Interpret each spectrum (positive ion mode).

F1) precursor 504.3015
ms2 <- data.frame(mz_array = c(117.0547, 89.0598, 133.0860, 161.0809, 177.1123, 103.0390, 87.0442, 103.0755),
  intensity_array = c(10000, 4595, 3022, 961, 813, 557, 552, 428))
[M+NH4]+ of C21H42O12, probably COC(=O)COCCOCCOCCOCCOCCOCCOCCOCCOCCO. Class: Carboxylic acids and derivatives. Retention time: 308 s.
Ranked candidates for C21H42O12 [M+NH4]+: 0.78 COC(=O)COCCOCCOCCOCCOCCOCCOCCOCCOCCO; 0.22 something else
Annotated peaks: m/z 177.1123 C8H17O4+; m/z 161.0809 C7H13O4+; m/z 133.0860 C6H13O3+; m/z 117.0547 C5H9O3+; m/z 103.0755 C5H11O2+; m/z 103.0390 C4H7O3+; m/z 89.0598 C4H9O2+; m/z 87.0442 C4H7O2+

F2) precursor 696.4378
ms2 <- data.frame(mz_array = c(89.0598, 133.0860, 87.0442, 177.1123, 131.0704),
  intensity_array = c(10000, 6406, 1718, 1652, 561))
[M+NH4]+ of C30H62O16, probably HO-PEG15-OH, OCCOCCOCCOCCOCCOCCOCCOCCOCCOCCOCCOCCOCCOCCOCCO. Class: Organooxygen compounds. Retention time: 317 s.
Ranked candidates for C30H62O16 [M+NH4]+: 0.89 HO-PEG15-OH, OCCOCCOCCOCCOCCOCCOCCOCCOCCOCCOCCOCCOCCOCCOCCO; 0.11 something else
Annotated peaks: m/z 177.1123 C8H17O4+; m/z 133.0860 C6H13O3+; m/z 131.0704 C6H11O3+; m/z 89.0598 C4H9O2+; m/z 87.0442 C4H7O2+

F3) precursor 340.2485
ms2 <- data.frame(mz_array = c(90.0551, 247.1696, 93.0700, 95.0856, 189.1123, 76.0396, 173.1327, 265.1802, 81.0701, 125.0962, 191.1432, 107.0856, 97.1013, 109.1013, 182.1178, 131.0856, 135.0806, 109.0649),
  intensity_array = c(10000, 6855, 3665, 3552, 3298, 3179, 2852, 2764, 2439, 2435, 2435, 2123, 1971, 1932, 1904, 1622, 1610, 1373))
A weak lead: FA 16:2;O amide of alanine, C19H33NO4, [M+H]+. Retention time: 385 s.
Annotated peaks: m/z 265.1802 C16H25O3+ (C3H9NO lost); m/z 247.1696 C16H23O2+ (C3H11NO2 lost); m/z 191.1432 C13H19O+ (C6H15NO3 lost); m/z 189.1123 C9H17O4+ (C10H17N lost); m/z 182.1178 C10H16NO2+ (C9H18O2 lost); m/z 173.1327 C13H17+ (C6H17NO4 lost); m/z 135.0806 C9H11O+; m/z 131.0856 C10H11+; m/z 125.0962 C8H13O+; m/z 109.1013 C8H13+; m/z 109.0649 C7H9O+; m/z 107.0856 C8H11+; m/z 97.1013 C7H13+; m/z 95.0856 C7H11+; m/z 93.0700 C7H9+; m/z 90.0551 C3H8NO2+; m/z 81.0701 C6H9+; m/z 76.0396 C2H6NO2+

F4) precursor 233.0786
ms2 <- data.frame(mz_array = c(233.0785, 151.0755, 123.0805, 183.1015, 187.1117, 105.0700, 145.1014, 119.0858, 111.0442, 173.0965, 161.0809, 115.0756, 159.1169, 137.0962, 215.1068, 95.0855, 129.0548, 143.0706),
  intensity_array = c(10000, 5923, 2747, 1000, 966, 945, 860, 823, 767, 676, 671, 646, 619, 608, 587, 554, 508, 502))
Ion C11H14NaO4+, likely [M+Na]+ of C11H14O4; structure open. Retention time: 384 s.
Annotated peaks: m/z 233.0785 precursor; m/z 161.0809 C7H13O4+ (C4HNa lost); m/z 151.0755 C9H11O2+ (C2H3NaO2 lost); m/z 143.0706 C7H11O3+ (C4H3NaO lost); m/z 137.0962 C9H13O+ (C2HNaO3 lost); m/z 129.0548 C6H9O3+ (C5H5NaO lost); m/z 123.0805 C8H11O+ (C3H3NaO3 lost); m/z 119.0858 C9H11+ (C2H3NaO4 lost); m/z 115.0756 C6H11O2+ (C5H3NaO2 lost); m/z 111.0442 C6H7O2+ (C5H7NaO2 lost); m/z 105.0700 C8H9+ (C3H5NaO4 lost); m/z 95.0855 C7H11+ (C4H3NaO4 lost)

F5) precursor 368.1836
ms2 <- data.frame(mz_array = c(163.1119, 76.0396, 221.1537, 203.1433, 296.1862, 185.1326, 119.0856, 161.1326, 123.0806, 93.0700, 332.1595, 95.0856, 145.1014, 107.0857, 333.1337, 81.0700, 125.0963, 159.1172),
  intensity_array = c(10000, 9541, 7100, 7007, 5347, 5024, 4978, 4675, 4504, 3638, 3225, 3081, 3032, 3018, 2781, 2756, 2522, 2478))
Best ion formula, uncertain: C20H27NNaO4+. This ion alone may not settle the call. Retention time: 296 s.
Annotated peaks: m/z 296.1862 C16H26NO4+ (C4HNa lost); m/z 221.1537 C14H21O2+ (C6H6NNaO2 lost); m/z 203.1433 C14H19O+ (C6H8NNaO3 lost); m/z 185.1326 C14H17+ (C6H10NNaO4 lost); m/z 163.1119 C11H15O+; m/z 161.1326 C12H17+; m/z 159.1172 C12H15+; m/z 145.1014 C11H13+; m/z 125.0963 C8H13O+; m/z 123.0806 C8H11O+; m/z 119.0856 C9H11+; m/z 107.0857 C8H11+; m/z 95.0856 C7H11+; m/z 93.0700 C7H9+; m/z 81.0700 C6H9+; m/z 76.0396 C2H6NO2+

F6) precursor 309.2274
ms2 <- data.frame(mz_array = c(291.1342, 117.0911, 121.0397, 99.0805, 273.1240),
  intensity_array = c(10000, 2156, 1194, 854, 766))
The ion is C15H33O6+. This scan alone may not settle the call. Some main peaks are unassigned, so the spectrum may be mixed. Retention time: 362 s.

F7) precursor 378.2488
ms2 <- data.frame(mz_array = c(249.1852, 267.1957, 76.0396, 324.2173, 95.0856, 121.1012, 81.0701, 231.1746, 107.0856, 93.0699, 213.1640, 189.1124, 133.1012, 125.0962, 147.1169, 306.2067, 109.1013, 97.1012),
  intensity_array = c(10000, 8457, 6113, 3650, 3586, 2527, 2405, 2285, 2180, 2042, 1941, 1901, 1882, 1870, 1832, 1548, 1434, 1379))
Ion C18H36NO7+, likely [M+H]+ of C18H35NO7; structure open. Class: Carboxylic acids and derivatives. Retention time: 286 s.
Annotated peaks: m/z 324.2173 C18H30NO4+ (3 H2O lost); m/z 306.2067 C18H28NO3+ (H8O4 lost); m/z 267.1957 C16H27O3+ (C2H9NO4 lost); m/z 249.1852 C16H25O2+ (C2H11NO5 lost); m/z 231.1746 C16H23O+ (C2H13NO6 lost); m/z 213.1640 C16H21+ (C2H15NO7 lost); m/z 189.1124 C9H17O4+ (C9H19NO3 lost); m/z 147.1169 C11H15+; m/z 133.1012 C10H13+; m/z 125.0962 C8H13O+; m/z 121.1012 C9H13+; m/z 109.1013 C8H13+; m/z 107.0856 C8H11+; m/z 97.1012 C7H13+; m/z 95.0856 C7H11+; m/z 93.0699 C7H9+; m/z 81.0701 C6H9+; m/z 76.0396 C2H6NO2+

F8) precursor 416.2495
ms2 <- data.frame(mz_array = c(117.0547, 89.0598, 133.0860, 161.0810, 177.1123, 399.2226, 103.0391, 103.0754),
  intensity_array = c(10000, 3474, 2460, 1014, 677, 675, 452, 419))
Tentatively COC(=O)COCCOCCOCCOCCOCCOCCOCCO or a related isomer (C17H34O10, [M+NH4]+). Retention time: 284 s.
Ranked candidates for C17H34O10 [M+NH4]+: 0.38 COC(=O)COCCOCCOCCOCCOCCOCCOCCO; 0.62 something else
Annotated peaks: m/z 399.2226 C17H35O10+ (NH3 lost); m/z 177.1123 C8H17O4+; m/z 161.0810 C7H13O4+; m/z 133.0860 C6H13O3+; m/z 117.0547 C5H9O3+; m/z 103.0754 C5H11O2+; m/z 103.0391 C4H7O3+; m/z 89.0598 C4H9O2+

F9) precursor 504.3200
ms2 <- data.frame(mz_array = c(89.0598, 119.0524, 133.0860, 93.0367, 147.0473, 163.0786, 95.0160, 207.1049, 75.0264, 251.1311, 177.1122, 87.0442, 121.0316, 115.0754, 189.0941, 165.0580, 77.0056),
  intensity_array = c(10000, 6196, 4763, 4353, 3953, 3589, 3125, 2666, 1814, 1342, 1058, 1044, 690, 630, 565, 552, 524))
Low-mass fragments fit 133.0860 C6H13O3+, 115.0754 C6H11O2+, 89.0598 C4H9O2+, 87.0442 C4H7O2+. Retention time: 382 s.

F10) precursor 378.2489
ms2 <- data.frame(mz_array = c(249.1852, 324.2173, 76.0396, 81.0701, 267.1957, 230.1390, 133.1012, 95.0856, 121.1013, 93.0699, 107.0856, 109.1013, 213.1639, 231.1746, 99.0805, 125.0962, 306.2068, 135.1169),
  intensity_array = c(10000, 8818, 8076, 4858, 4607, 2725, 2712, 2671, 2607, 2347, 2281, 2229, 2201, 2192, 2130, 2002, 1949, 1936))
Ion C18H36NO7+, likely [M+H]+ of C18H35NO7; structure open. Class: Carboxylic acids and derivatives. Retention time: 292 s.
Annotated peaks: m/z 324.2173 C18H30NO4+ (3 H2O lost); m/z 306.2068 C18H28NO3+ (H8O4 lost); m/z 267.1957 C16H27O3+ (C2H9NO4 lost); m/z 249.1852 C16H25O2+ (C2H11NO5 lost); m/z 231.1746 C16H23O+ (C2H13NO6 lost); m/z 230.1390 C11H20NO4+ (C7H16O3 lost); m/z 213.1639 C16H21+ (C2H15NO7 lost); m/z 135.1169 C10H15+; m/z 133.1012 C10H13+; m/z 125.0962 C8H13O+; m/z 121.1013 C9H13+; m/z 109.1013 C8H13+; m/z 107.0856 C8H11+; m/z 99.0805 C6H11O+; m/z 95.0856 C7H11+; m/z 93.0699 C7H9+; m/z 81.0701 C6H9+; m/z 76.0396 C2H6NO2+

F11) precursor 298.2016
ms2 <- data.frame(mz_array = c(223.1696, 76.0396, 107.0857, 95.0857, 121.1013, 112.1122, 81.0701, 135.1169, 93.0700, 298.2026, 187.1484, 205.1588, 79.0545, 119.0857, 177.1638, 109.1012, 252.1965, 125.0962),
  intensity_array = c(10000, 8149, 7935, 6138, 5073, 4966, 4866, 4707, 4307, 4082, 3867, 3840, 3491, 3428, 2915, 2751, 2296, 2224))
A weak lead: FA 14:2;O amide of glycine, C16H27NO4, [M+H]+. Retention time: 394 s.
Annotated peaks: m/z 298.2026 precursor; m/z 252.1965 C15H26NO2+ (CH2O2 lost); m/z 223.1696 C14H23O2+ (C2H5NO2 lost); m/z 205.1588 C14H21O+ (C2H7NO3 lost); m/z 187.1484 C14H19+ (C2H9NO4 lost); m/z 177.1638 C13H21+ (C3H7NO4 lost); m/z 135.1169 C10H15+ (C6H13NO4 lost); m/z 125.0962 C8H13O+ (C8H15NO3 lost); m/z 121.1013 C9H13+ (C7H15NO4 lost); m/z 119.0857 C9H11+ (C7H17NO4 lost); m/z 112.1122 C7H14N+ (C9H14O4 lost); m/z 109.1012 C8H13+ (C8H15NO4 lost); m/z 107.0857 C8H11+ (C8H17NO4 lost); m/z 95.0857 C7H11+; m/z 93.0700 C7H9+; m/z 81.0701 C6H9+; m/z 79.0545 C6H7+; m/z 76.0396 C2H6NO2+

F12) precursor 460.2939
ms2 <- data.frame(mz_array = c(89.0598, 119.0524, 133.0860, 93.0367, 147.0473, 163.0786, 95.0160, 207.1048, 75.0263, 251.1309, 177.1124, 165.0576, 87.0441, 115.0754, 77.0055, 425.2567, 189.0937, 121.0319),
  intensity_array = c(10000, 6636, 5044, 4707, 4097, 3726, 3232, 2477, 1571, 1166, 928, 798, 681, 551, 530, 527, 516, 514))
Low-mass fragments fit 133.0860 C6H13O3+, 115.0754 C6H11O2+, 89.0598 C4H9O2+, 87.0441 C4H7O2+. Retention time: 382 s.

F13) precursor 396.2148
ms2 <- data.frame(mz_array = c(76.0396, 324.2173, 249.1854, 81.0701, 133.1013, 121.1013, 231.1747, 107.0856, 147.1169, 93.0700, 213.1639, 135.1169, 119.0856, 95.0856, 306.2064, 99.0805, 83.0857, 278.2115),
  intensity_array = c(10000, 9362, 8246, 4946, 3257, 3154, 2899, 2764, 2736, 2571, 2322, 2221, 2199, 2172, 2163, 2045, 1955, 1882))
Ion C19H35KNO5+, likely [M+K]+ of C19H35NO5; structure open. This ion alone may not settle the call. Retention time: 384 s.
Annotated peaks: m/z 324.2173 C18H30NO4+ (CH5KO lost); m/z 306.2064 C18H28NO3+ (CH7KO2 lost); m/z 278.2115 C17H28NO2+ (C2H7KO3 lost); m/z 249.1854 C16H25O2+ (C3H10KNO3 lost); m/z 231.1747 C16H23O+ (C3H12KNO4 lost); m/z 213.1639 C16H21+ (C3H14KNO5 lost); m/z 147.1169 C11H15+; m/z 135.1169 C10H15+; m/z 133.1013 C10H13+; m/z 121.1013 C9H13+; m/z 119.0856 C9H11+; m/z 107.0856 C8H11+; m/z 99.0805 C6H11O+; m/z 95.0856 C7H11+; m/z 93.0700 C7H9+; m/z 83.0857 C6H11+; m/z 81.0701 C6H9+; m/z 76.0396 C2H6NO2+

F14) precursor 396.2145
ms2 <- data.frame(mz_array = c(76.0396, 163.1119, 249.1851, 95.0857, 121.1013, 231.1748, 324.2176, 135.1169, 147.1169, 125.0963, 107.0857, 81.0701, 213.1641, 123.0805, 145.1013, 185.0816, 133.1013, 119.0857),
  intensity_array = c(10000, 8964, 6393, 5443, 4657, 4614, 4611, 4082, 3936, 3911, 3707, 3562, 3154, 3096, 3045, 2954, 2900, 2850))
Low-mass fragments fit 163.1119 C11H15O+, 147.1169 C11H15+, 145.1013 C11H13+, 135.1169 C10H15+, 133.1013 C10H13+, 125.0963 C8H13O+, 123.0805 C8H11O+, 121.1013 C9H13+, 119.0857 C9H11+, 107.0857 C8H11+, 95.0857 C7H11+, 81.0701 C6H9+, 76.0396 C2H6NO2+. Ranked ion formulas (unconfirmed): C17H35NO7P+ (score 0.38, explains 95%). Retention time: 395 s.

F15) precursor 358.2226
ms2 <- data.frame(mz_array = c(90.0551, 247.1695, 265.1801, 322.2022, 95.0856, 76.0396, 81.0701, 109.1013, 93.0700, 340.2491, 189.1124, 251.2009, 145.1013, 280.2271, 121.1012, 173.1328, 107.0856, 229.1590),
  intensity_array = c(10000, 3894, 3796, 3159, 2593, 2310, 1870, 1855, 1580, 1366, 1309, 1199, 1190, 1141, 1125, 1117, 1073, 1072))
Ion C18H32NO6+, likely [M+H]+ of C18H31NO6; structure open. Retention time: 387 s.
Annotated peaks: m/z 322.2022 C18H28NO4+ (2 H2O lost); m/z 280.2271 C17H30NO2+ (CH2O4 lost); m/z 265.1801 C16H25O3+ (C2H7NO3 lost); m/z 251.2009 C16H27O2+ (C2H5NO4 lost); m/z 247.1695 C16H23O2+ (C2H9NO4 lost); m/z 229.1590 C16H21O+ (C2H11NO5 lost); m/z 189.1124 C9H17O4+ (C9H15NO2 lost); m/z 173.1328 C13H17+ (C5H15NO6 lost); m/z 145.1013 C11H13+; m/z 121.1012 C9H13+; m/z 109.1013 C8H13+; m/z 107.0856 C8H11+; m/z 95.0856 C7H11+; m/z 93.0700 C7H9+; m/z 90.0551 C3H8NO2+; m/z 81.0701 C6H9+; m/z 76.0396 C2H6NO2+

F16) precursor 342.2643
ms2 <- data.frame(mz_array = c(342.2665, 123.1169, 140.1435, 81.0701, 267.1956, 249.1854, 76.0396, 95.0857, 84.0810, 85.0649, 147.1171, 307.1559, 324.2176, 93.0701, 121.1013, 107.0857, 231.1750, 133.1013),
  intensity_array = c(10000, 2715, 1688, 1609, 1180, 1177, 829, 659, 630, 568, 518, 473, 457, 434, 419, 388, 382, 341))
Ranked ion formulas (unconfirmed): C19H36NO4+ (score 0.89, explains 92%). If C19H36NO4+: main product ions: 267.1956 C16H27O3+, 249.1854 C16H25O2+, 231.1750 C16H23O+, 147.1171 C11H15+, 140.1435 C9H18N+, 133.1013 C10H13+, 123.1169 C9H15+, 121.1013 C9H13+, 107.0857 C8H11+, 95.0857 C7H11+, 93.0701 C7H9+, 85.0649 C5H9O+, 84.0810 C5H10N+, 81.0701 C6H9+, 76.0396 C2H6NO2+. Retention time: 392 s.

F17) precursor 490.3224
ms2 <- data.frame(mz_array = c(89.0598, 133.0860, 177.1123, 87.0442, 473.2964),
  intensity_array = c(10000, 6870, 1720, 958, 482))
[M+NH4]+ of C21H44O11, probably COCCOCCOCCOCCOCCOCCOCCOCCOCCOCCO. Class: Organooxygen compounds. Retention time: 290 s.
Ranked candidates for C21H44O11 [M+NH4]+: 0.73 COCCOCCOCCOCCOCCOCCOCCOCCOCCOCCO; 0.27 something else
Annotated peaks: m/z 473.2964 C21H45O11+ (NH3 lost); m/z 177.1123 C8H17O4+; m/z 133.0860 C6H13O3+; m/z 89.0598 C4H9O2+; m/z 87.0442 C4H7O2+

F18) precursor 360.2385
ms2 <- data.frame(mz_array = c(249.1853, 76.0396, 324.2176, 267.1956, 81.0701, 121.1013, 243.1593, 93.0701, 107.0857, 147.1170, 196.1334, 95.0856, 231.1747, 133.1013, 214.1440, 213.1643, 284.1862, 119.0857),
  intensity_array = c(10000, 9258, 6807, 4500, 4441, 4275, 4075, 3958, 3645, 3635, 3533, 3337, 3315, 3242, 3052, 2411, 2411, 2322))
The ion is C18H34NO6+. This scan alone may not settle the call. Retention time: 370 s.
Annotated peaks: m/z 324.2176 C18H30NO4+ (2 H2O lost); m/z 284.1862 C15H26NO4+ (C3H8O2 lost); m/z 267.1956 C16H27O3+ (C2H7NO3 lost); m/z 249.1853 C16H25O2+ (C2H9NO4 lost); m/z 243.1593 C13H23O4+ (C5H11NO2 lost); m/z 231.1747 C16H23O+ (C2H11NO5 lost); m/z 214.1440 C11H20NO3+ (C7H14O3 lost); m/z 213.1643 C16H21+ (C2H13NO6 lost); m/z 196.1334 C11H18NO2+ (C7H16O4 lost); m/z 147.1170 C11H15+; m/z 133.1013 C10H13+; m/z 121.1013 C9H13+; m/z 119.0857 C9H11+; m/z 107.0857 C8H11+; m/z 95.0856 C7H11+; m/z 93.0701 C7H9+; m/z 81.0701 C6H9+; m/z 76.0396 C2H6NO2+

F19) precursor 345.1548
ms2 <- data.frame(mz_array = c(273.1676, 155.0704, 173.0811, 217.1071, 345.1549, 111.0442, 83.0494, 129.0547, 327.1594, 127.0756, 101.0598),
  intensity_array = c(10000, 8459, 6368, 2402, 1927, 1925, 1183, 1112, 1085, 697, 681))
The ion is C16H25O8+. Retention time: 371 s.
Annotated peaks: m/z 345.1549 precursor; m/z 217.1071 C10H17O5+ (C6H8O3 lost); m/z 173.0811 C8H13O4+ (C8H12O4 lost); m/z 155.0704 C8H11O3+ (C8H14O5 lost); m/z 129.0547 C6H9O3+; m/z 127.0756 C7H11O2+; m/z 111.0442 C6H7O2+; m/z 101.0598 C5H9O2+; m/z 83.0494 C5H7O+

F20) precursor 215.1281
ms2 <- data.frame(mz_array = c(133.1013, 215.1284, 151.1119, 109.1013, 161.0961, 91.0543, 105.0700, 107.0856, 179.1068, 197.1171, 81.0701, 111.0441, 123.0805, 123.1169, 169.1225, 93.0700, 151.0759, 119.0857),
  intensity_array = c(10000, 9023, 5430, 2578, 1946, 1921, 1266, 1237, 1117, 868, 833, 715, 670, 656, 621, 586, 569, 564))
A weak lead: FA 11:2;O2, C11H18O4, [M+H]+. Retention time: 394 s.
Annotated peaks: m/z 215.1284 precursor; m/z 197.1171 C11H17O3+ (H2O lost); m/z 179.1068 C11H15O2+ (2 H2O lost); m/z 169.1225 C10H17O2+ (CH2O2 lost); m/z 161.0961 C11H13O+ (3 H2O lost); m/z 151.1119 C10H15O+ (CH2O2 + H2O lost); m/z 151.0759 C9H11O2+ (C2H8O2 lost); m/z 133.1013 C10H13+ (CH6O4 lost); m/z 123.1169 C9H15+ (C2H4O4 lost); m/z 123.0805 C8H11O+ (C3H8O3 lost); m/z 119.0857 C9H11+ (C2H8O4 lost); m/z 111.0441 C6H7O2+ (C5H12O2 lost); m/z 109.1013 C8H13+ (C3H6O4 lost); m/z 107.0856 C8H11+ (C3H8O4 lost); m/z 105.0700 C8H9+ (C3H10O4 lost); m/z 93.0700 C7H9+ (C4H10O4 lost); m/z 91.0543 C7H7+ (C4H12O4 lost); m/z 81.0701 C6H9+ (C5H10O4 lost)

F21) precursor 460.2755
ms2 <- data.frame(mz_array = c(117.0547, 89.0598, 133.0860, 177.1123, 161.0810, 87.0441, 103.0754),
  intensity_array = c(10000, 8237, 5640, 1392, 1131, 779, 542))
[M+NH4]+ of C19H38O11, probably COC(=O)COCCOCCOCCOCCOCCOCCOCCOCCO. Class: Carboxylic acids and derivatives. Retention time: 303 s.
Ranked candidates for C19H38O11 [M+NH4]+: 0.73 COC(=O)COCCOCCOCCOCCOCCOCCOCCOCCO; 0.05 O=C(O)CCOCCOCCOCCOCCOCCOCCOCCOCCO; 0.22 something else
Annotated peaks: m/z 177.1123 C8H17O4+; m/z 161.0810 C7H13O4+; m/z 133.0860 C6H13O3+; m/z 117.0547 C5H9O3+; m/z 103.0754 C5H11O2+; m/z 89.0598 C4H9O2+; m/z 87.0441 C4H7O2+

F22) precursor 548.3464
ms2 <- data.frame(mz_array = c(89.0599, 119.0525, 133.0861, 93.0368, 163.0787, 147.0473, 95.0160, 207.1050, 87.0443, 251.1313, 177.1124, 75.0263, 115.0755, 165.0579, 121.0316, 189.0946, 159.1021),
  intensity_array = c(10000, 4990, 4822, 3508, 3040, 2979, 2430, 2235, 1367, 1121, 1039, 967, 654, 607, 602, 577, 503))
Low-mass fragments fit 159.1021 C8H15O3+, 133.0861 C6H13O3+, 115.0755 C6H11O2+, 89.0599 C4H9O2+, 87.0443 C4H7O2+. Retention time: 395 s.

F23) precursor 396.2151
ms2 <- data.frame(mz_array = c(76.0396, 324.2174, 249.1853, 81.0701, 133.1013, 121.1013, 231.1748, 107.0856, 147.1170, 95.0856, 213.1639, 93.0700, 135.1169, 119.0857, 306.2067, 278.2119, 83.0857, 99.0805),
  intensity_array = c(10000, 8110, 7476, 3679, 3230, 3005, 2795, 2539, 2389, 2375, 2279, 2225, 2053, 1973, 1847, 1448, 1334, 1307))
Low-mass fragments fit 147.1170 C11H15+, 135.1169 C10H15+, 133.1013 C10H13+, 121.1013 C9H13+, 119.0857 C9H11+, 107.0856 C8H11+, 99.0805 C6H11O+, 95.0856 C7H11+, 93.0700 C7H9+, 83.0857 C6H11+, 81.0701 C6H9+, 76.0396 C2H6NO2+. Ranked ion formulas (unconfirmed): C18H35ClNO6+ (score 0.09, explains 100%). Retention time: 375 s.

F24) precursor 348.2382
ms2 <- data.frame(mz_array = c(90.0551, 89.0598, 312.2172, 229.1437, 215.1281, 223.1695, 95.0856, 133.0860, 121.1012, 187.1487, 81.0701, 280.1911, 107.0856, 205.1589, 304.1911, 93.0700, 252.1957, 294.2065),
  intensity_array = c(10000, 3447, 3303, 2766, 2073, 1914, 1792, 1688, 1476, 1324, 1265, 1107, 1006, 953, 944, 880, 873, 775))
Ion C17H34NO6+, likely [M+H]+ of C17H33NO6; structure open. Retention time: 317 s.
Annotated peaks: m/z 312.2172 C17H30NO4+ (2 H2O lost); m/z 294.2065 C17H28NO3+ (3 H2O lost); m/z 280.1911 C16H26NO3+ (CH8O3 lost); m/z 252.1957 C15H26NO2+ (C2H8O4 lost); m/z 229.1437 C12H21O4+ (C5H13NO2 lost); m/z 223.1695 C14H23O2+ (C3H11NO4 lost); m/z 215.1281 C11H19O4+ (C6H15NO2 lost); m/z 205.1589 C14H21O+ (C3H13NO5 lost); m/z 187.1487 C14H19+ (C3H15NO6 lost); m/z 133.0860 C6H13O3+; m/z 121.1012 C9H13+; m/z 107.0856 C8H11+; m/z 95.0856 C7H11+; m/z 93.0700 C7H9+; m/z 90.0551 C3H8NO2+; m/z 89.0598 C4H9O2+; m/z 81.0701 C6H9+

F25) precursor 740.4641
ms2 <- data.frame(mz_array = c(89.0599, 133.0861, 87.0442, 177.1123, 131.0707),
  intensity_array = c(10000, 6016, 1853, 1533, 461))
[M+NH4]+ of C32H66O17, probably HO-PEG16-OH, OCCOCCOCCOCCOCCOCCOCCOCCOCCOCCOCCOCCOCCOCCOCCOCCO. Class: Organooxygen compounds. Retention time: 325 s.
Ranked candidates for C32H66O17 [M+NH4]+: 0.84 HO-PEG16-OH, OCCOCCOCCOCCOCCOCCOCCOCCOCCOCCOCCOCCOCCOCCOCCOCCO; 0.16 something else
Annotated peaks: m/z 177.1123 C8H17O4+; m/z 133.0861 C6H13O3+; m/z 131.0707 C6H11O3+; m/z 89.0599 C4H9O2+; m/z 87.0442 C4H7O2+

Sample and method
Source given for the study: environmental samples
MS platform: Q Exactive
This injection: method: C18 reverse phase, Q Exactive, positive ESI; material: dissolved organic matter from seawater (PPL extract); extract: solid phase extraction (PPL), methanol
Title: Lab ETNP 2017 and 2018
Tags: DOM, marine metabolomes
Repository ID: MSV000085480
